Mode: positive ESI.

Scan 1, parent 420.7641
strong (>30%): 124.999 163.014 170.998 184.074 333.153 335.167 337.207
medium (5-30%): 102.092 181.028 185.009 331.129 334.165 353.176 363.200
Formula: undetermined. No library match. Retention 7.6 min.

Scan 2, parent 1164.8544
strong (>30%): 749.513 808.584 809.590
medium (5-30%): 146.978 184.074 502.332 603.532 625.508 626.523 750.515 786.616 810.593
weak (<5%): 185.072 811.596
Ion formula probably C70H119NO10P+. Confidence 0.50. Retention 8.2 min.
Annotated peaks: 146.978 C3HNO6+•; 502.332 C33H44NO3+; 808.584 C46H83NO8P+; 810.593 C46H85NO8P+

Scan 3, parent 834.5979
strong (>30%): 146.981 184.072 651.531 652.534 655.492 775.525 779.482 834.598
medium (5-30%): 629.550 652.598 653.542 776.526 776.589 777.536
Likely the lipid PC 40:6 (C48H84NO8P, [M+H]+). Another ion of the same compound would help confirm this. Confidence 0.71. Retention 8.2 min.
Annotated peaks: 629.550 C41H73O4+; 775.525 C45H76O8P+ (C3H9N lost); 776.589 C46H83NO6P+ (C2H2O2 lost); 777.536 C45H78O8P+ (C3H7N lost); 834.598 precursor

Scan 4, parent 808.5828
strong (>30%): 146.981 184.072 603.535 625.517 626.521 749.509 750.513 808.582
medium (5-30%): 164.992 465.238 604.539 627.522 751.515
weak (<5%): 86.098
Likely the lipid PC 36:2 (C44H84NO8P, [M+Na]+). Another ion of the same compound would help confirm this. Confidence 0.80. Retention 8.5 min.
Annotated peaks: 146.981 C2H5NaO4P+; 164.992 C2H7NaO5P+; 465.238 C23H39NaO6P+; 749.509 C41H75NaO8P+ (C3H9N lost); 808.582 precursor

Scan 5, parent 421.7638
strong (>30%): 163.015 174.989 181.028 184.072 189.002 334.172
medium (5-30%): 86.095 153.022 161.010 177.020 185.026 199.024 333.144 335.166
Small ions: 86.095 C5H12N+. Formula: undetermined. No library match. Retention 8.6 min.

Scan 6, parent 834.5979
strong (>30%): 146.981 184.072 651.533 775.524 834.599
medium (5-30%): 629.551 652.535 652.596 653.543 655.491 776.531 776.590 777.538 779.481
Likely the lipid PC 40:6 (C48H84NO8P, [M+H]+). Another ion of the same compound would help confirm this. Confidence 0.71. Retention 8.9 min.
Annotated peaks: 775.524 C45H76O8P+ (C3H9N lost); 776.531 C45H77O8P+•; 776.590 C46H83NO6P+ (C2H2O2 lost); 777.538 C45H78O8P+ (C3H7N lost); 834.599 precursor

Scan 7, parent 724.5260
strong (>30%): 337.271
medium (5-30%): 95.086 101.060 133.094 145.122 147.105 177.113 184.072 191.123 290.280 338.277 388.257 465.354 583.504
Ion formula probably C41H75NO7P+. Confidence 0.86. Retention 8.9 min.
Annotated peaks: 95.086 C7H11+; 101.060 C5H9O2+; 145.122 C8H17O2+; 337.271 C21H37O3+; 388.257 C20H39NO4P+; 583.504 C39H67O3+

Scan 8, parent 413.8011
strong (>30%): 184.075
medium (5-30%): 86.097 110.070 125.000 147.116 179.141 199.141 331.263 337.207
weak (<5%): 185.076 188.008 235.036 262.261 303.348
Small ions: 147.116 C11H15+, 86.097 C5H12N+. Formula: undetermined. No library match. Retention 8.9 min.

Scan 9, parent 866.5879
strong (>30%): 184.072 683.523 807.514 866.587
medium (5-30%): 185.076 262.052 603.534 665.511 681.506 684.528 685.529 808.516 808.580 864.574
Tentatively the lipid PC 40:6;O2 (C48H84NO10P, [M+H]+). This scan alone may not settle the call. Confidence 0.70. Retention 8.9 min.
Annotated peaks: 603.534 C39H71O4+; 807.514 C45H76O10P+ (C3H9N lost); 808.580 C46H83NO8P+ (C2H2O2 lost); 866.587 precursor

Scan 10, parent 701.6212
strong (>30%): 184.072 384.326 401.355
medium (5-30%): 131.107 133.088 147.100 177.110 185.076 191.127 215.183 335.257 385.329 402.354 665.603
Losses from the precursor: 2 H2O to 665.603. Small ions: 131.107 C7H15O2+. Formula: undetermined. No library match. Retention 8.9 min.

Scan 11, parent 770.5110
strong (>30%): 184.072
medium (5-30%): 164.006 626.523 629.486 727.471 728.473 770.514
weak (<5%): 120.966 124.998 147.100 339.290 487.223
Ion formula probably C45H73NO7P+. This scan alone may not settle the call. Confidence 0.69. Retention 9.1 min.
Annotated peaks: 339.290 C21H39O3+; 487.223 C27H36O6P+; 727.471 C43H68O7P+ (C2H5N lost); 770.514 precursor

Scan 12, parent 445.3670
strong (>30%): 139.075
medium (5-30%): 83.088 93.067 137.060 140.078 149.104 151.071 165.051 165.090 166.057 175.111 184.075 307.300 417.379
Ion formula probably C29H49O3+. Confidence 0.56. Retention 9.4 min.
Annotated peaks: 137.060 C8H9O2+; 139.075 C8H11O2+; 165.090 C10H13O2+; 175.111 C12H15O+; 307.300 C21H39O+

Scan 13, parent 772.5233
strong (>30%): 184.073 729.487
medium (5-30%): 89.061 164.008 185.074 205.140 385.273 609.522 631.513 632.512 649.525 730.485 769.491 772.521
Ion formula probably C43H76NNaO7P+. Confidence 0.69. Retention 9.6 min.
Annotated peaks: 164.008 C2H8NNaO4P+; 730.485 C41H72NaO7P+•; 772.521 precursor

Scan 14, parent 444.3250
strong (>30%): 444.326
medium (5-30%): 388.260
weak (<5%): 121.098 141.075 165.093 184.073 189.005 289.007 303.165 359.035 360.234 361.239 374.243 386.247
Ion formula probably C31H42NO+. Retention 9.8 min.

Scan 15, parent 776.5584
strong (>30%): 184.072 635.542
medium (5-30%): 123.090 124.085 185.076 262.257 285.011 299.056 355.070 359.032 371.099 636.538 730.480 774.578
Ion formula probably C45H79NO7P+. Class: Glycerophospholipids. Confidence 0.76. Retention 9.8 min.
Annotated peaks: 635.542 C43H71O3+

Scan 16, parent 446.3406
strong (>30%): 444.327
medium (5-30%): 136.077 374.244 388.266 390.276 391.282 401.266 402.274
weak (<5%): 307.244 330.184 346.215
Losses from the precursor: C4H8 to 390.276. Formula candidates: C31H44NO+, score 0.55. Top candidate: [M+H]+ of C31H43NO. Under C31H44NO+: peaks explained: 390.276 C27H36NO+, 374.244 C26H32NO+, 346.215 C24H28NO+. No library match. Retention 9.9 min.

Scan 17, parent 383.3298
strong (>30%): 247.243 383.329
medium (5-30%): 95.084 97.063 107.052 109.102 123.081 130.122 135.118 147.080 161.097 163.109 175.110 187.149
The ion is C27H43O+. Retention 9.9 min.

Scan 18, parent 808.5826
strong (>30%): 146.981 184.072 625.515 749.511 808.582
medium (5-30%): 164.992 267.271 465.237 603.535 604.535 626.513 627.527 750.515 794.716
Losses from the precursor: C3H9N to 749.511. Formula: undetermined. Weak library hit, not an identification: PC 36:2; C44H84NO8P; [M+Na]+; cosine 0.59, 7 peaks. Retention 10.1 min.

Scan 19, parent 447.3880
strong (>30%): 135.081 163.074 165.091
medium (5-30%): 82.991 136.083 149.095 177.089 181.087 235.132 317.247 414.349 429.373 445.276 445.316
Small ions: 135.081 C9H11O+. Formula: undetermined. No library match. Retention 10.2 min.

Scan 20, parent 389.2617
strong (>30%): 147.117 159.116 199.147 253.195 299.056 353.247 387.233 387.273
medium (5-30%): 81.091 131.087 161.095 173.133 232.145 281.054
Small ions: 159.116 C12H15+, 147.117 C11H15+. Formula: undetermined. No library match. Retention 10.2 min.

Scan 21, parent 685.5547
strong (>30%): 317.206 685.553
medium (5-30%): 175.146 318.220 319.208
Likely the lipid CE 18:3;O (C45H74O3, [M+Na]+). This scan alone may not settle the call. Confidence 0.73. Retention 11.7 min.
Annotated peaks: 317.206 C18H30NaO3+; 318.220 C20H30O3+•; 685.553 precursor

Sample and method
Organism or sample type: Mus musculus
MS platform: impact
Material: caecum tissue
Method: C18 RP-UHPLC, Bruker Maxis Impact, positive ESI
Extract: methanol-water (1:1)
Health: colorectal cancer
Data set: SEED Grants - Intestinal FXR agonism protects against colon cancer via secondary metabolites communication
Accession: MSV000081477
